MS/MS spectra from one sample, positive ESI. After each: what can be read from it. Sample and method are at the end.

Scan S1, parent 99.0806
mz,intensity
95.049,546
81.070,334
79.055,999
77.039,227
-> Likely formula C6H10O ([M+H]+, ion C6H11O+). RT 364 s.

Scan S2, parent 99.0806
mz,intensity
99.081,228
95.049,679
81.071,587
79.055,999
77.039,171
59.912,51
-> Likely formula C6H10O ([M+H]+, ion C6H11O+). RT 367 s.

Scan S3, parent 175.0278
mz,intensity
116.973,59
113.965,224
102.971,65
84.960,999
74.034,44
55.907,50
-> Reads as inorganic or metal-containing ion. (p = 0.80). RT 369 s.

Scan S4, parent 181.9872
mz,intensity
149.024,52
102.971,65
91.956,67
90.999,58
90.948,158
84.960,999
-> Reads as inorganic or metal-containing ion. A better scan would help confirm this. (p = 0.78). RT 370 s.

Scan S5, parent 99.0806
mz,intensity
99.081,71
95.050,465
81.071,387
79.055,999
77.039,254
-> Likely formula C6H10O ([M+H]+, ion C6H11O+). RT 371 s.

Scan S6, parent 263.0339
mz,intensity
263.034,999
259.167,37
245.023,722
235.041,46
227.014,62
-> Tentatively pyrene-4,5,9,10-tetrone, O=c1c(=O)c2cccc3c2-c2c1cccc2c(=O)c3=O (C16H6O4, [M+H]+). (p = 0.52). RT 372 s.
Candidates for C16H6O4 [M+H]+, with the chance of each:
pyrene-4,5,9,10-tetrone, O=c1c(=O)c2cccc3c2-c2c1cccc2c(=O)c3=O (52%)
not listed (48%)

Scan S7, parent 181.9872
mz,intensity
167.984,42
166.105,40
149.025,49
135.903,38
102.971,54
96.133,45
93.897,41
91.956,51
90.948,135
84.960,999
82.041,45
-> Reads as inorganic or metal-containing ion. A better scan would help confirm this. (p = 0.78). RT 374 s.

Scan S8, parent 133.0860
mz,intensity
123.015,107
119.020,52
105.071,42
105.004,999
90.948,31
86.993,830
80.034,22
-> Tentative composition C6H13O3+. Much of the strong signal is not assigned to this ion. RT 376 s.

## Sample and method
Acquired on: Thermo Fusion
Material: metabolite standards
Run type: standard
Data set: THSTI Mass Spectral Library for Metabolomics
Keywords: metabolomics, standards
